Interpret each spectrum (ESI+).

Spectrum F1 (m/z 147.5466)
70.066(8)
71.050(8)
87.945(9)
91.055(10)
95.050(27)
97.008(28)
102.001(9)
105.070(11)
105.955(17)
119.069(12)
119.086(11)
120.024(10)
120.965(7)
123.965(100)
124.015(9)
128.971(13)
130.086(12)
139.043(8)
Unassigned. Retention time: 398 s.

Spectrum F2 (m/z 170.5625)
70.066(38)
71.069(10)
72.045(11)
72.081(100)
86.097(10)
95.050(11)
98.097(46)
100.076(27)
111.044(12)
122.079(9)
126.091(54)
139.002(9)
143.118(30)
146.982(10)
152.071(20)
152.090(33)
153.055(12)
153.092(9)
Unknown. Retention time: 401 s.

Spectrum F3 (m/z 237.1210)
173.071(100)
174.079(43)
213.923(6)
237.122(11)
Best ion formula, uncertain: C10H18N2NaO3+. Another ion of the same compound would help confirm this. Some main peaks are unassigned, so the spectrum may be mixed. Retention time: 403 s.

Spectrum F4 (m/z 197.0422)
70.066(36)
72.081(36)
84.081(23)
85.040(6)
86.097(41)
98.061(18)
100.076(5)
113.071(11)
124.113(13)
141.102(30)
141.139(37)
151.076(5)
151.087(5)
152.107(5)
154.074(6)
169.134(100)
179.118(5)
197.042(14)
By mass alone: 85.040 C3H5N2O+. Retention time: 404 s.

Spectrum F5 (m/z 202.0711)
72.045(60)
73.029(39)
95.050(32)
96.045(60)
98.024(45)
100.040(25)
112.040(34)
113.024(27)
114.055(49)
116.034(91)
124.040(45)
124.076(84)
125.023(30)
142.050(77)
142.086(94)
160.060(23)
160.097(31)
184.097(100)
Best ion formula, uncertain: C8H12NO5+. Confidence 0.90. Retention time: 406 s.
Peaks: 72.045 = C3H6NO+; 73.029 = C3H5O2+; 95.050 = C6H7O+; 96.045 = C5H6NO+; 98.024 = C4H4NO2+; 100.040 = C4H6NO2+; 112.040 = C5H6NO2+; 113.024 = C5H5O3+; 114.055 = C5H8NO2+; 116.034 = C4H6NO3+; 124.040 = C6H6NO2+; 124.076 = C7H10NO+; 125.023 = C6H5O3+; 142.050 = C6H8NO3+; 160.060 = C6H10NO4+

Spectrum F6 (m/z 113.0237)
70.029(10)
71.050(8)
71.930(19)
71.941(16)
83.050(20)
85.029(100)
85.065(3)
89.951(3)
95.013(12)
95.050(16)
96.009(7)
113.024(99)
Best ion formula, uncertain: C5H5O3+. Confidence 0.53. Retention time: 412 s.
Peaks: 85.029 = C4H5O2+; 95.013 = C5H3O2+; 113.024 = precursor

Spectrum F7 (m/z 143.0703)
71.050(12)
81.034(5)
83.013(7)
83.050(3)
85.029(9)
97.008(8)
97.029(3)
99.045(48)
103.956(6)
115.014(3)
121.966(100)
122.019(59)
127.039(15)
Composition C7H11O3+; not identified further. Some main peaks are unassigned, so the spectrum may be mixed. Retention time: 416 s.

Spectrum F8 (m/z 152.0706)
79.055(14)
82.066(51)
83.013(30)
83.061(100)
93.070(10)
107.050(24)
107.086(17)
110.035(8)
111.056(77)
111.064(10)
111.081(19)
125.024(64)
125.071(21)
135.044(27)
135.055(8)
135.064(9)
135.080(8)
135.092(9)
Composition C8H10NO2+; not identified further. Some main peaks are unassigned, so the spectrum may be mixed. Retention time: 420 s.

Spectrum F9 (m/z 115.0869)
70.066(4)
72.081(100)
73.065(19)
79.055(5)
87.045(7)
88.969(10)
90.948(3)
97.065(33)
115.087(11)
Precursor loses HNCO to 72.081. Retention time: 427 s.

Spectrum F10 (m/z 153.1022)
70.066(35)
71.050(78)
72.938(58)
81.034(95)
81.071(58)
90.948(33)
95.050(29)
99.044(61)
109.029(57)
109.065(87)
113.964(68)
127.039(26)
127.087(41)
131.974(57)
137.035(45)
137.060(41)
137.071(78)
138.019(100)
Best ion formula, uncertain: C8H13N2O+. Confidence 0.63. Retention time: 428 s.
Peaks: 70.066 = C4H8N+; 71.050 = C4H7O+; 81.034 = C5H5O+; 81.071 = C6H9+; 95.050 = C6H7O+; 109.065 = C7H9O+; 127.087 = C6H11N2O+; 137.071 = C7H9N2O+

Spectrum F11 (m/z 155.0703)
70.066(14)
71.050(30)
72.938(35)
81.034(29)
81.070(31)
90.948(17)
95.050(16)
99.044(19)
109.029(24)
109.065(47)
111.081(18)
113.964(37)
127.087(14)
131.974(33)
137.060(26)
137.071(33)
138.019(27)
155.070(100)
Precursor loses H2O to 137.060, CH2O2 to 109.065, C2H6O to 109.029, C2H2O3 to 81.070. By mass alone: 111.081 C7H11O+, 109.065 C7H9O+, 109.029 C6H5O2+, 99.044 C5H7O2+, 95.050 C6H7O+. Retention time: 432 s.

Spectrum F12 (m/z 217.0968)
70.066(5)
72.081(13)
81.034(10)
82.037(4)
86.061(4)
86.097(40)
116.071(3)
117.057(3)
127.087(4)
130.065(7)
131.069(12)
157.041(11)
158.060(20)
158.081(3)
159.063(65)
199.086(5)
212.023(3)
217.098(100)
Best ion formula, uncertain: C12H13N2O2+. Another ion of the same compound would help confirm this. Retention time: 434 s.

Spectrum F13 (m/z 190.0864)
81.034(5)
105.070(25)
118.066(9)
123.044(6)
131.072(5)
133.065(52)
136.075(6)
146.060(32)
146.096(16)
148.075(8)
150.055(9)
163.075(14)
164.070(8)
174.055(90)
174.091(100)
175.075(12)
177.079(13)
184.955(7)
Composition C11H12NO2+; not identified further. Confidence 0.96. Retention time: 436 s.
Peaks: 81.034 = C5H5O+; 105.070 = C8H9+; 118.066 = C8H8N+; 123.044 = C7H7O2+; 133.065 = C9H9O+; 146.060 = C9H8NO+; 146.096 = C10H12N+; 148.075 = C9H10NO+; 150.055 = C8H8NO2+; 163.075 = C10H11O2+; 174.055 = C10H8NO2+; 177.079 = C10H11NO2+•

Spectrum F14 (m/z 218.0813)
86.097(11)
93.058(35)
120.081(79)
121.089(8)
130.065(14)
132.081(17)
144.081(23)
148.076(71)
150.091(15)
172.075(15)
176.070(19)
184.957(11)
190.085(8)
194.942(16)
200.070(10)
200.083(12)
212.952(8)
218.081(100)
Ion C12H12NO3+, likely [M+H]+ of C12H11NO3; structure open. Confidence 0.80. Retention time: 438 s.
Peaks: 93.058 = C6H7N+•; 120.081 = C8H10N+; 130.065 = C9H8N+; 132.081 = C9H10N+; 144.081 = C10H10N+; 148.076 = C9H10NO+; 172.075 = C11H10NO+; 176.070 = C10H10NO2+; 218.081 = precursor

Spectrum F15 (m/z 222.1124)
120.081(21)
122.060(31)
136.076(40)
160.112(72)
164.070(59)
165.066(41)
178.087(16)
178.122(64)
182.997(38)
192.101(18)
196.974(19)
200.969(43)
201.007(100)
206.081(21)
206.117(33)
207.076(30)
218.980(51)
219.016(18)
Ion C12H16NO3+, likely [M+H]+ of C12H15NO3; structure open. Retention time: 438 s.

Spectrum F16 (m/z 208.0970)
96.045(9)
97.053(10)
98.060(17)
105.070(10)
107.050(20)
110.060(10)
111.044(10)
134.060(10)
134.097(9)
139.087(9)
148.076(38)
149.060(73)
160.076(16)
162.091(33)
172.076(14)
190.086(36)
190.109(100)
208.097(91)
Ion C11H14NO3+, likely [M+H]+ of C11H13NO3; structure open. Confidence 0.96. Retention time: 439 s.
Peaks: 96.045 = C5H6NO+; 98.060 = C5H8NO+; 105.070 = C8H9+; 107.050 = C7H7O+; 110.060 = C6H8NO+; 111.044 = C6H7O2+; 134.060 = C8H8NO+; 134.097 = C9H12N+; 148.076 = C9H10NO+; 149.060 = C9H9O2+; 160.076 = C10H10NO+; 162.091 = C10H12NO+; 172.076 = C11H10NO+; 190.086 = C11H12NO2+; 208.097 = precursor

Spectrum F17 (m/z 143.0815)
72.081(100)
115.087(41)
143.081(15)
Ion C6H11N2O2+, likely [M+H]+ of C6H10N2O2; structure open. Confidence 0.78. Retention time: 441 s.
Peaks: 72.081 = C4H10N+; 115.087 = C5H11N2O+; 143.081 = precursor

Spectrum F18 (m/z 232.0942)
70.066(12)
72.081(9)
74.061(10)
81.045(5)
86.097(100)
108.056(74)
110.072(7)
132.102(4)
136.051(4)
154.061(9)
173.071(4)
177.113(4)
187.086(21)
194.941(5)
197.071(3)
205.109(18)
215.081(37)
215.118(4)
Composition C11H15NNaO3+; not identified further. Another ion of the same compound would help confirm this. Retention time: 443 s.

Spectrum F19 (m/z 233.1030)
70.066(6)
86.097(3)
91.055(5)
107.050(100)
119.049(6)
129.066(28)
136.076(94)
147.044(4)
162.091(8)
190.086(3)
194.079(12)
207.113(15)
Ranked ion formulas (unconfirmed): C11H13N4O2+ (76% of fragment height). If C11H13N4O2+: fragments: 162.091 C10H12NO+, 136.076 C8H10NO+, 129.066 C5H9N2O2+, 119.049 C8H7O+, 107.050 C7H7O+, 91.055 C7H7+, 70.066 C4H8N+. Retention time: 446 s.

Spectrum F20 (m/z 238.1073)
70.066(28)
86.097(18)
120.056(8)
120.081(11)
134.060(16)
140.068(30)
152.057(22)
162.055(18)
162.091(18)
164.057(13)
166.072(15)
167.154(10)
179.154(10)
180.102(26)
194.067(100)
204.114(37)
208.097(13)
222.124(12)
Best ion formula, uncertain: C12H16NO4+. This spectrum alone may not be enough to confirm it. Some main peaks are unassigned, so the spectrum may be mixed. Retention time: 447 s.

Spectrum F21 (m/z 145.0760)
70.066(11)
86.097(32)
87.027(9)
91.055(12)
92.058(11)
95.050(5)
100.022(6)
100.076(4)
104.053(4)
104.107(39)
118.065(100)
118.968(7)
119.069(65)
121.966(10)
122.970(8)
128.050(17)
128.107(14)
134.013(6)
Ion C9H9N2+, likely [M+H]+ of C9H8N2; structure open. Some main peaks are unassigned, so the spectrum may be mixed. Retention time: 448 s.

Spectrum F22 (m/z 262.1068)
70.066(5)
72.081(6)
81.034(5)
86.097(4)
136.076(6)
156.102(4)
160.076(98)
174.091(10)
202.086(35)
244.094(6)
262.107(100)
Best ion formula, uncertain: C14H16NO4+. Confidence 0.58. Retention time: 449 s.
Peaks: 70.066 = C4H8N+; 72.081 = C4H10N+; 81.034 = C5H5O+; 136.076 = C8H10NO+; 160.076 = C10H10NO+; 174.091 = C11H12NO+; 202.086 = C12H12NO2+; 262.107 = precursor

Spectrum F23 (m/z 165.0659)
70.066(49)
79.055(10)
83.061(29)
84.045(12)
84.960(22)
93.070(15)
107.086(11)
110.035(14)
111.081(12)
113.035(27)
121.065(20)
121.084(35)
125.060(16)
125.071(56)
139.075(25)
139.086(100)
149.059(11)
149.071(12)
Best ion formula, uncertain: C8H9N2O2+. Retention time: 450 s.

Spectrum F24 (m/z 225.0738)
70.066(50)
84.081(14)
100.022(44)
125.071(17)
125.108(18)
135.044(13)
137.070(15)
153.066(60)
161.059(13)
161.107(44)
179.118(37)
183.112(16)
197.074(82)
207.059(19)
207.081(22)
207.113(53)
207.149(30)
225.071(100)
Precursor loses CH2O2 + H2O to 161.059. Retention time: 451 s.

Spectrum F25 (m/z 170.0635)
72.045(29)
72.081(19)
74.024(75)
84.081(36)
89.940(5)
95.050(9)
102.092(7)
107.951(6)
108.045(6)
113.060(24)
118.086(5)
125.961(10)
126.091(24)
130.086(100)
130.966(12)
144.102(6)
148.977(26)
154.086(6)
By mass alone: 108.045 C6H6NO+, 95.050 C6H7O+, 84.081 C5H10N+. Commonly read as 84.081 (lysine or pipecolate immonium), though other structures fit. Retention time: 451 s.

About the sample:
Organism: Streptomyces scabies
Instrument: Q Exactive
This injection: extract: methanol; medium: MYM; genotype: wild type
Project: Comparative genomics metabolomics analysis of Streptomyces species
